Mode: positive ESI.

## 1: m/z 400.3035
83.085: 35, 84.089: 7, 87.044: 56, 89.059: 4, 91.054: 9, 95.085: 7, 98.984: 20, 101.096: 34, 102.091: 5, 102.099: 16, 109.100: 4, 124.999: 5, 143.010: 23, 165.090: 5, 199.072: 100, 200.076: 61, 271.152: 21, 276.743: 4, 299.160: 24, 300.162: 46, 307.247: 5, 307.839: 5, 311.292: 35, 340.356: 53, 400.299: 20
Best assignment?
Ion formula C22H42NO5+; adduct and structure open. A better scan would help confirm this. Much of the strong signal is not assigned to this ion. tR 10.4 min.

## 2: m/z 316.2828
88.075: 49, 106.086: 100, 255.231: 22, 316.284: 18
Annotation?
[M+H]+ of C18H37NO3; probably N,N-bis(2-hydroxyethyl)tetradecanamide, CCCCCCCCCCCCCC(=O)N(CCO)CCO or a near isomer. Likely class: Fatty Acyls. Estimated probability 0.73. tR 10.3 min.
Structure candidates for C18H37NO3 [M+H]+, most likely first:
  N,N-bis(2-hydroxyethyl)tetradecanamide, CCCCCCCCCCCCCC(=O)N(CCO)CCO 73%
  none of these 27%
Assigned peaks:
  316.284 = C18H38NO3+ (precursor)
  255.231 = C16H31O2+ (loss of C2H7NO)
  106.086 = C4H12NO2+
  88.075 = C4H10NO+

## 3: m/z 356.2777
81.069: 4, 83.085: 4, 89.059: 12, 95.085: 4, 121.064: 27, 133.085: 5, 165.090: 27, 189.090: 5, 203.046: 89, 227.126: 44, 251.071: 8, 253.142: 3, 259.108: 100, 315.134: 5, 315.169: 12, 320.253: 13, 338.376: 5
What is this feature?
Ion formula C20H38NO4+; adduct and structure open. Much of the strong signal is not assigned to this ion. tR 10.4 min.

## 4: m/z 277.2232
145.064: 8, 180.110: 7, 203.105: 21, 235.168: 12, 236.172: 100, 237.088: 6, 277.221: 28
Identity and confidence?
Ion formula C15H30N2NaO+; adduct and structure open. This ion alone may not settle the call. Much of the strong signal is not assigned to this ion. tR 10.3 min.

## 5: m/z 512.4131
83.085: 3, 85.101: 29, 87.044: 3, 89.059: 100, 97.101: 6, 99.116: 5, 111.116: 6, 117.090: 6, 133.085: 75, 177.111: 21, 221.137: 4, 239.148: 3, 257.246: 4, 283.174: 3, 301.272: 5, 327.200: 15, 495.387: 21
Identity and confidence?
[M+NH4]+ of C26H54O8; probably Dodecylheptaglycol, CCCCCCCCCCCCOCCOCCOCCOCCOCCOCCOCCO or a near isomer. Likely class: Organooxygen compounds. Estimated probability 0.70. tR 10.6 min.
Structure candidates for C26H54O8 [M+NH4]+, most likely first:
  Dodecylheptaglycol, CCCCCCCCCCCCOCCOCCOCCOCCOCCOCCOCCO 70%
  none of these 30%
Assigned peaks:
  495.387 = C26H55O8+ (loss of NH3)
  327.200 = C14H31O8+ (loss of C12H27N)
  221.137 = C10H21O5+
  177.111 = C8H17O4+
  133.085 = C6H13O3+
  117.090 = C6H13O2+
  111.116 = C8H15+
  99.116 = C7H15+
  97.101 = C7H13+
  89.059 = C4H9O2+
  85.101 = C6H13+

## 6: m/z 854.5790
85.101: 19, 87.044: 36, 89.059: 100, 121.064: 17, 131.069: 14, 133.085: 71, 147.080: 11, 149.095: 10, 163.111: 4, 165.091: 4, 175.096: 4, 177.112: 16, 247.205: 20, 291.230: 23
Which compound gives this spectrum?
Tentatively CCCCCCCCCc1ccc(OCCOCCOCCOCCOCCOCCOCCOCCOCCOCCOCCOCCOCCOCCO)cc1 or a related isomer (C43H80O15, [M+NH4]+). Estimated probability 0.52. tR 10.6 min.
Structure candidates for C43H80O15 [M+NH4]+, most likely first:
  CCCCCCCCCc1ccc(OCCOCCOCCOCCOCCOCCOCCOCCOCCOCCOCCOCCOCCOCCO)cc1 33%
  CCC(C)CCC(CC)c1ccc(OCCOCCOCCOCCOCCOCCOCCOCCOCCOCCOCCOCCOCCOCCO)cc1 6%
  CCCCCCC(C)(C)c1ccc(OCCOCCOCCOCCOCCOCCOCCOCCOCCOCCOCCOCCOCCOCCO)cc1 4%
  none of these 57%
Assigned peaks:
  291.230 = C19H31O2+
  247.205 = C17H27O+
  177.112 = C8H17O4+
  175.096 = C8H15O4+
  163.111 = C11H15O+
  149.095 = C10H13O+
  147.080 = C10H11O+
  133.085 = C6H13O3+
  131.069 = C6H11O3+
  121.064 = C8H9O+
  89.059 = C4H9O2+
  87.044 = C4H7O2+
  85.101 = C6H13+

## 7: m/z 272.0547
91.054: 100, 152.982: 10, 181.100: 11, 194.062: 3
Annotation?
Best ion formula, uncertain: C15H14NS2+. Estimated probability 0.73. tR 10.5 min.
Assigned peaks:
  181.100 = C14H13+ (loss of CHNS2)
  152.982 = C7H5S2+ (loss of C8H9N)
  91.054 = C7H7+ (loss of C8H7NS2)

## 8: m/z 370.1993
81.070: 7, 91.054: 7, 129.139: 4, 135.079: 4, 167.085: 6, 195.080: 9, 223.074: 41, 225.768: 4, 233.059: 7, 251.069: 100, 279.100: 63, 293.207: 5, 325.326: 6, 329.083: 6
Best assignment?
Best ion formula, uncertain: C22H28NO4+. Much of the strong signal is not assigned to this ion. tR 10.2 min.

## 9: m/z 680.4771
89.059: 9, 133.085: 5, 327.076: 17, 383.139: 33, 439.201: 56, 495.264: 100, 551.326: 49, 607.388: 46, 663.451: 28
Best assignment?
Likely Tris(2,4-di-tert-butylphenyl)phosphate, CC(C)(C)c1ccc(OP(=O)(Oc2ccc(C(C)(C)C)cc2C(C)(C)C)Oc2ccc(C(C)(C)C)cc2C(C)(C)C)c(C(C)(C)C)c1 (C42H63O4P, [M+NH4]+). Likely class: Organic phosphoric acids and derivatives. Estimated probability 0.74. tR 10.6 min.
Structure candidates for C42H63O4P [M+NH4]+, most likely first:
  Tris(2,4-di-tert-butylphenyl)phosphate, CC(C)(C)c1ccc(OP(=O)(Oc2ccc(C(C)(C)C)cc2C(C)(C)C)Oc2ccc(C(C)(C)C)cc2C(C)(C)C)c(C(C)(C)C)c1 74%
  none of these 26%
Assigned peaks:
  663.451 = C42H64O4P+ (loss of NH3)
  607.388 = C38H56O4P+ (loss of C4H11N)
  551.326 = C34H48O4P+ (loss of C8H19N)
  495.264 = C30H40O4P+ (loss of C12H27N)
  439.201 = C26H32O4P+
  383.139 = C22H24O4P+
  327.076 = C18H16O4P+

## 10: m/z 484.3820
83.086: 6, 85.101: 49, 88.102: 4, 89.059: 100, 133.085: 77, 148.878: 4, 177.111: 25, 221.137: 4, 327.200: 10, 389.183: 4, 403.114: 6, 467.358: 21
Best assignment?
Tentatively CCCCCCCCCCOCCOCCOCCOCCOCCOCCOCCO or a related isomer (C24H50O8, [M+NH4]+). Likely class: Organooxygen compounds. Estimated probability 0.64. tR 10.1 min.
Structure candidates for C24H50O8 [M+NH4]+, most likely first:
  CCCCCCCCCCOCCOCCOCCOCCOCCOCCOCCO 64%
  none of these 36%
Assigned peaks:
  327.200 = C14H31O8+ (loss of C10H23N)
  221.137 = C10H21O5+
  177.111 = C8H17O4+
  133.085 = C6H13O3+
  89.059 = C4H9O2+
  85.101 = C6H13+
  83.086 = C6H11+

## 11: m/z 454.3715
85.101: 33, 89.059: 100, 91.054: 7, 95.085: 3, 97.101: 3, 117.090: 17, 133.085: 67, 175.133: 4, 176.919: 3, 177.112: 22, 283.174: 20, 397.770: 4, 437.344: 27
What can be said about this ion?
Tentatively CCCCCCCCCCCOCCOCCOCCOCCOCCOCCO or a related isomer (C23H48O7, [M+NH4]+). Likely class: Organooxygen compounds. Estimated probability 0.65. tR 10.5 min.
Structure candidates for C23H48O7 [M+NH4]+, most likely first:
  CCCCCCCCCCCOCCOCCOCCOCCOCCOCCO 65%
  none of these 35%
Assigned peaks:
  283.174 = C12H27O7+ (loss of C11H25N)
  177.112 = C8H17O4+
  175.133 = C9H19O3+
  133.085 = C6H13O3+
  117.090 = C6H13O2+
  91.054 = C7H7+
  89.059 = C4H9O2+
  85.101 = C6H13+

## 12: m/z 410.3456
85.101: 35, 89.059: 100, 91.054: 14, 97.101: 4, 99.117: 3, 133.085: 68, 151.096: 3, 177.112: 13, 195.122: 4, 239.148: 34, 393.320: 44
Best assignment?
Tentatively 2-[2-[2-[2-(2-undecoxyethoxy)ethoxy]ethoxy]ethoxy]ethanol, CCCCCCCCCCCOCCOCCOCCOCCOCCO or a related isomer (C21H44O6, [M+NH4]+). Likely class: Organooxygen compounds. Estimated probability 0.66. tR 10.5 min.
Structure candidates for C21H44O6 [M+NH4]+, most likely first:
  2-[2-[2-[2-(2-undecoxyethoxy)ethoxy]ethoxy]ethoxy]ethanol, CCCCCCCCCCCOCCOCCOCCOCCOCCO 66%
  CC(C)CCCCCCCCOCCOCCOCCOCCOCCO 5%
  none of these 29%
Assigned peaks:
  393.320 = C21H45O6+ (loss of NH3)
  239.148 = C10H23O6+ (loss of C11H25N)
  195.122 = C8H19O5+
  97.101 = C7H13+
  91.054 = C7H7+
  85.101 = C6H13+

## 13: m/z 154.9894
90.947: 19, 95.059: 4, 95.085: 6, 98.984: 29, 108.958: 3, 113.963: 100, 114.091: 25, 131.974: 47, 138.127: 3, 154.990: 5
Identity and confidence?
Likely inorganic or metal-containing ion. Estimated probability 0.80. tR 10.2 min.

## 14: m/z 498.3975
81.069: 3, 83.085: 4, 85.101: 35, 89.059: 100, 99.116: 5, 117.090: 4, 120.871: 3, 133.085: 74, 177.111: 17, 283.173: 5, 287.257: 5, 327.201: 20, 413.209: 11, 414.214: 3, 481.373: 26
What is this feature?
Tentatively CCCCCCCCCCCOCCOCCOCCOCCOCCOCCOCCO or a related isomer (C25H52O8, [M+NH4]+). Likely class: Organooxygen compounds. Estimated probability 0.54. tR 10.4 min.
Structure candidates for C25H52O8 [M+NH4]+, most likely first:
  CCCCCCCCCCCOCCOCCOCCOCCOCCOCCOCCO 54%
  none of these 46%
Assigned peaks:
  481.373 = C25H53O8+ (loss of NH3)
  283.173 = C12H27O7+
  177.111 = C8H17O4+
  133.085 = C6H13O3+
  99.116 = C7H15+
  89.059 = C4H9O2+
  85.101 = C6H13+
  83.085 = C6H11+

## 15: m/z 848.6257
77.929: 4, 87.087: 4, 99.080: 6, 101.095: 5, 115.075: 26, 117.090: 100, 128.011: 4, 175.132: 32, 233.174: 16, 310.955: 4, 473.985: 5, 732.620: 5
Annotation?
Likely CC(O)COC(C)COC(C)COC(C)COC(C)COC(C)COC(C)COC(C)COC(C)COC(C)COC(C)COC(C)COC(C)COC(C)CO (C42H86O15, [M+NH4]+). Likely class: Organooxygen compounds. Estimated probability 0.77. tR 10.3 min.
Structure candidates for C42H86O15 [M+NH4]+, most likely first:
  CC(O)COC(C)COC(C)COC(C)COC(C)COC(C)COC(C)COC(C)COC(C)COC(C)COC(C)COC(C)COC(C)COC(C)CO 77%
  none of these 23%
Assigned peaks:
  233.174 = C12H25O4+
  175.132 = C9H19O3+
  117.090 = C6H13O2+
  115.075 = C6H11O2+
  101.095 = C6H13O+
  99.080 = C6H11O+

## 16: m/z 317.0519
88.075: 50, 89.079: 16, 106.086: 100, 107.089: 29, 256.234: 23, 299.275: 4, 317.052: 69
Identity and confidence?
Small ions: 106.086 C4H12NO2+, 88.075 C4H10NO+. No confident formula. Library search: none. tR 10.3 min.

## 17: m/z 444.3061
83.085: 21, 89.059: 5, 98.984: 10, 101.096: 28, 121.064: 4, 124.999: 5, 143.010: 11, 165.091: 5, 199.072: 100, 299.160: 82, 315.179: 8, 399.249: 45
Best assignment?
Ion C20H47NO7P+, likely [M+NH4]+ of C20H43O7P; structure open. Estimated probability 0.84. tR 10.4 min.
Structure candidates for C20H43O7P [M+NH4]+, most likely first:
  CCCCCCOCCOP(=O)(OCCOCCCC)OCCOCCCC (in silico) 10%
  none of these 90%
Assigned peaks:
  399.249 = C18H40O7P+ (loss of C2H7N)
  299.160 = C12H28O6P+ (loss of C8H19NO)
  199.072 = C6H16O5P+
  165.091 = C10H13O2+
  143.010 = C2H8O5P+
  124.999 = C2H6O4P+
  101.096 = C6H13O+
  98.984 = H4O4P+
  89.059 = C4H9O2+
  83.085 = C6H11+

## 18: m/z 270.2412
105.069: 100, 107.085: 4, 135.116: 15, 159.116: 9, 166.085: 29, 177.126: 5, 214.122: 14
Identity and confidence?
Best ion formula, uncertain: C16H32NO2+. Estimated probability 0.74. tR 10.2 min.
Assigned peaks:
  135.116 = C10H15+ (loss of C6H17NO2)
  107.085 = C8H11+ (loss of C8H21NO2)
  105.069 = C8H9+ (loss of C8H23NO2)

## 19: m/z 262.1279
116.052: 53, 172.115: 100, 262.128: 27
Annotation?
Best ion formula, uncertain: C12H24NOS2+. Estimated probability 0.68. tR 10.4 min.
Structure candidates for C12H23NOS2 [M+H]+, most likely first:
  CCCCN(CCCC)C(=S)SCC(C)=O (in silico) 14%
  none of these 86%
Assigned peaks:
  262.128 = C12H24NOS2+ (precursor)
  172.115 = C9H18NS+ (loss of C3H6OS)
  116.052 = C5H10NS+ (loss of C7H14OS)

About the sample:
Source given for the study: environmental samples
Instrument: Q Exactive
Preparation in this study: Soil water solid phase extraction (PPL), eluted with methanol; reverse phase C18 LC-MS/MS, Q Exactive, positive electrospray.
Extract: solid phase extraction (PPL), methanol
Method: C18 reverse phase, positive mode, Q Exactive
Setting: Amazon rain-forest soil
Material: soil dissolved organic matter
Title: Soil DOM
